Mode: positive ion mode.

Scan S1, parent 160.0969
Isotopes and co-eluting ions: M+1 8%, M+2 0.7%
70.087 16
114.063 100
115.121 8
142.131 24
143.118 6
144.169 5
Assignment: Ion formula probably C7H14NO3+. A better scan would help confirm this. Much of the strong signal is not assigned to this ion. Eluted at 6.5 min. Energy setting: 35.

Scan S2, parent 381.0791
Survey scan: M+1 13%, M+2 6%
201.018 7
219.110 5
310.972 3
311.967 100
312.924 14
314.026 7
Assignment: Likely inorganic or metal-containing ion. Estimated probability 0.65. Eluted at 6.5 min. Energy setting: 35.

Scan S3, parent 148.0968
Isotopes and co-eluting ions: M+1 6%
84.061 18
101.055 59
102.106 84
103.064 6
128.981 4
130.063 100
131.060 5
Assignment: Ion formula probably C6H14NO3+. A better scan would help confirm this. Much of the strong signal is not assigned to this ion. Eluted at 6.6 min. Energy setting: 35.

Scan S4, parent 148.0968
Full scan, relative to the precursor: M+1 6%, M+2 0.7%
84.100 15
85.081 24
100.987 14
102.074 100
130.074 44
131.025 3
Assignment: Ion formula probably C6H14NO3+. Much of the strong signal is not assigned to this ion. Eluted at 6.6 min. Energy setting: 35.

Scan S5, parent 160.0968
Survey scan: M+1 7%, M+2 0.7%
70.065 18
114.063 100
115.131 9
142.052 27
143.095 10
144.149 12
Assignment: Ion formula probably C7H14NO3+. A better scan would help confirm this. Much of the strong signal is not assigned to this ion. Eluted at 6.6 min. Energy setting: 35.

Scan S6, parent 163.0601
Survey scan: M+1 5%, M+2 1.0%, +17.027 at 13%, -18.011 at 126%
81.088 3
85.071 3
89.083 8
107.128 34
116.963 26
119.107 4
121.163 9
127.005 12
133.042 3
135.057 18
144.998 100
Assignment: Ion formula probably C6H11O5+. Another ion of the same compound would help confirm this. Much of the strong signal is not assigned to this ion. Eluted at 6.5 min. Energy setting: 35.

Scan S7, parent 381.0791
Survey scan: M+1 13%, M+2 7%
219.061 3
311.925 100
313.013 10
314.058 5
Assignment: Likely inorganic or metal-containing ion. A better scan would help confirm this. Estimated probability 0.78. Eluted at 6.6 min. Energy setting: 35.

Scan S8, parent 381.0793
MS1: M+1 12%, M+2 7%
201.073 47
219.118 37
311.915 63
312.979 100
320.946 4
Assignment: Likely inorganic or metal-containing ion. A better scan would help confirm this. Estimated probability 0.78. Eluted at 6.6 min. Energy setting: 35.

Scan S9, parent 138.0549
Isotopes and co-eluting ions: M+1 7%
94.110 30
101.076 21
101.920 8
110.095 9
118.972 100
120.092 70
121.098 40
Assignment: Ion formula probably C7H8NO2+. Much of the strong signal is not assigned to this ion. Eluted at 6.7 min. Energy setting: 35.

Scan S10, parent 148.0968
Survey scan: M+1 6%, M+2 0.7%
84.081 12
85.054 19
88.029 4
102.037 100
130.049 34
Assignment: Ion formula probably C6H14NO3+. Much of the strong signal is not assigned to this ion. Eluted at 6.5 min. Energy setting: 35.

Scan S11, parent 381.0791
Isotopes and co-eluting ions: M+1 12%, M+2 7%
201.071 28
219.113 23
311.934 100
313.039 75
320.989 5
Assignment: Likely inorganic or metal-containing ion. A better scan would help confirm this. Estimated probability 0.78. Eluted at 6.6 min. Energy setting: 35.

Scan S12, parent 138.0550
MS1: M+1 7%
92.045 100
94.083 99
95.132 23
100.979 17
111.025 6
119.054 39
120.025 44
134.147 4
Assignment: Ion formula probably C7H8NO2+. Much of the strong signal is not assigned to this ion. Eluted at 6.8 min. Energy setting: 35.

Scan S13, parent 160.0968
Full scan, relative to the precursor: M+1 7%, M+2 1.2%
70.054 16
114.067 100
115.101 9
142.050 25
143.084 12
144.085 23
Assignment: Ion formula probably C7H14NO3+. Estimated probability 0.59. Eluted at 6.6 min. Energy setting: 35.

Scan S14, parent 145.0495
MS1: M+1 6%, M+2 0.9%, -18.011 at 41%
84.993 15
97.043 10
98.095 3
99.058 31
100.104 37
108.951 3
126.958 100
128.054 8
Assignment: Ion formula probably C6H9O4+. A better scan would help confirm this. Much of the strong signal is not assigned to this ion. Eluted at 6.5 min. Energy setting: 35.

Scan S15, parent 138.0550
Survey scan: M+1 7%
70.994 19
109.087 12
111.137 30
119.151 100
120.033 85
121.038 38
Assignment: Ion formula probably C7H8NO2+. Much of the strong signal is not assigned to this ion. Eluted at 6.8 min. Energy setting: 35.

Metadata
Listed for the study as a whole: Jatropha curcas, blank sample
Acquired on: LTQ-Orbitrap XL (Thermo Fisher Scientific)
Sample metadata: organism: Jatropha curcas; tissue: fruit; dev stage: stage 2; isolate: KDRI2022_SE15_JC0002
Study: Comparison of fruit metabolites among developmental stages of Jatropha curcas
